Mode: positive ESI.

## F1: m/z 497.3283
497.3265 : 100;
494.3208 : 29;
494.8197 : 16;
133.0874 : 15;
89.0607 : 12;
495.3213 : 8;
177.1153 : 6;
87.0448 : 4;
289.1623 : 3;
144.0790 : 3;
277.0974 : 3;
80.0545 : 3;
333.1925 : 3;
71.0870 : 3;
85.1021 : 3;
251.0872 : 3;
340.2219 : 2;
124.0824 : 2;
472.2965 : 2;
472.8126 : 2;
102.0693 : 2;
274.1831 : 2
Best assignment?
Fragments with one fitting formula: 89.0607 C4H9O2+, 87.0448 C4H7O2+, 85.1021 C6H13+. Often a marker: 89.0607 (polyethylene glycol unit); isomers are possible. RT = 7.3 min

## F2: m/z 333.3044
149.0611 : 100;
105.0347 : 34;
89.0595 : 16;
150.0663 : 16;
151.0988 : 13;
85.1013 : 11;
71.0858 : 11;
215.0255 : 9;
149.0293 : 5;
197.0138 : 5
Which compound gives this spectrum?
Fragments with one fitting formula: 89.0595 C4H9O2+, 85.1013 C6H13+, 71.0858 C5H11+. Often a marker: 89.0595 (polyethylene glycol unit); isomers are possible. RT = 7.4 min

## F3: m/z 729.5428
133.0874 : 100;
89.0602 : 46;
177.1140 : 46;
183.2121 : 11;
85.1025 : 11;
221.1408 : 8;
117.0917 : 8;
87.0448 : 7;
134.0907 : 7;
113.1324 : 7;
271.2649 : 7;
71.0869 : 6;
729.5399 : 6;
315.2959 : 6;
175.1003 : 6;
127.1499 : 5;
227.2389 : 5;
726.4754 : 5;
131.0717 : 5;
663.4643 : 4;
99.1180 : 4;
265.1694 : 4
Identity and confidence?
Best ion formula, uncertain: C37H77O13+. Another ion of the same compound would help confirm this. Some main peaks are unassigned, so the spectrum may be mixed. RT = 7.4 min

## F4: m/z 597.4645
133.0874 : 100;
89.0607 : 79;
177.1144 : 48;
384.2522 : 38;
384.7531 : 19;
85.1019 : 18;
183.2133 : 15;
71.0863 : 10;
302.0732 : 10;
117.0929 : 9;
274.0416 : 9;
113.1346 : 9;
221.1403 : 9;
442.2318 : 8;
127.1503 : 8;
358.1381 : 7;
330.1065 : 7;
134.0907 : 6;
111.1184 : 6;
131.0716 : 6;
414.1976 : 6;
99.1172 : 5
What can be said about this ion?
Fragments with one fitting formula: 99.1172 C7H15+, 89.0607 C4H9O2+, 85.1019 C6H13+, 71.0863 C5H11+. Often a marker: 89.0607 (polyethylene glycol unit); isomers are possible. RT = 7.5 min

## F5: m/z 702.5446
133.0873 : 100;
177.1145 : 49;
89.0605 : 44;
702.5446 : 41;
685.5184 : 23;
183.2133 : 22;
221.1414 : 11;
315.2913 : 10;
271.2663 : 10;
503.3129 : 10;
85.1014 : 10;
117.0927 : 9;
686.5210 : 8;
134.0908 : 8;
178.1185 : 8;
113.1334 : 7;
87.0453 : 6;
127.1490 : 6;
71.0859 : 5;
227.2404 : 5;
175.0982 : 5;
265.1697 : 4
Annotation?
Mass differences fit NH3 to 685.5184. Fragments with one fitting formula: 127.1490 C9H19+, 113.1334 C8H17+, 89.0605 C4H9O2+, 87.0453 C4H7O2+, 85.1014 C6H13+, 71.0859 C5H11+. Often a marker: 89.0605 (polyethylene glycol unit); isomers are possible. RT = 7.4 min

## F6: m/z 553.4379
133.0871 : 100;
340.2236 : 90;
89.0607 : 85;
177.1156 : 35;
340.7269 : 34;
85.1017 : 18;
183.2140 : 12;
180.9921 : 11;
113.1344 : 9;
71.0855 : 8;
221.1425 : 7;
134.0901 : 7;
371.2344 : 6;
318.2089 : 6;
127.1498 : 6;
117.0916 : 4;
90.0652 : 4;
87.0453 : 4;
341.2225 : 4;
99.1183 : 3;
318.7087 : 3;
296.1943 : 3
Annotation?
Fragments with one fitting formula: 89.0607 C4H9O2+, 85.1017 C6H13+, 71.0855 C5H11+. Often a marker: 89.0607 (polyethylene glycol unit); isomers are possible. RT = 7.5 min

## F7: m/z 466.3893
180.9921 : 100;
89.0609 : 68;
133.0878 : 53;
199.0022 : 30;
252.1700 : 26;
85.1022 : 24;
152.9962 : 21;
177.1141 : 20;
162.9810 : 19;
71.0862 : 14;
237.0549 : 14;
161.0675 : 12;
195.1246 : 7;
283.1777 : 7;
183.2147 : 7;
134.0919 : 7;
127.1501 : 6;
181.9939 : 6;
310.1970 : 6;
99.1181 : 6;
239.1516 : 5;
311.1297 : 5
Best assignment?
Fragments with one fitting formula: 99.1181 C7H15+, 89.0609 C4H9O2+, 85.1022 C6H13+, 71.0862 C5H11+. Often a marker: 89.0609 (polyethylene glycol unit); isomers are possible. RT = 7.5 min

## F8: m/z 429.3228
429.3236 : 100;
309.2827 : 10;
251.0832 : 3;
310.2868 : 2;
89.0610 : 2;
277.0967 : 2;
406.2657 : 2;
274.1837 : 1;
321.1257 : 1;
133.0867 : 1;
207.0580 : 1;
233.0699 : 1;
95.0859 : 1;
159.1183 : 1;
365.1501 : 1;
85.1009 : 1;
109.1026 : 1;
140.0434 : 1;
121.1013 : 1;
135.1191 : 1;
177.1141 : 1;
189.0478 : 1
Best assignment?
Fragments with one fitting formula: 133.0867 C6H13O3+, 121.1013 C9H13+, 95.0859 C7H11+, 89.0610 C4H9O2+, 85.1009 C6H13+. Often a marker: 89.0610 (polyethylene glycol unit); isomers are possible. RT = 7.4 min

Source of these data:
Organism: Homo sapiens
Mass spectrometer: maXis
Study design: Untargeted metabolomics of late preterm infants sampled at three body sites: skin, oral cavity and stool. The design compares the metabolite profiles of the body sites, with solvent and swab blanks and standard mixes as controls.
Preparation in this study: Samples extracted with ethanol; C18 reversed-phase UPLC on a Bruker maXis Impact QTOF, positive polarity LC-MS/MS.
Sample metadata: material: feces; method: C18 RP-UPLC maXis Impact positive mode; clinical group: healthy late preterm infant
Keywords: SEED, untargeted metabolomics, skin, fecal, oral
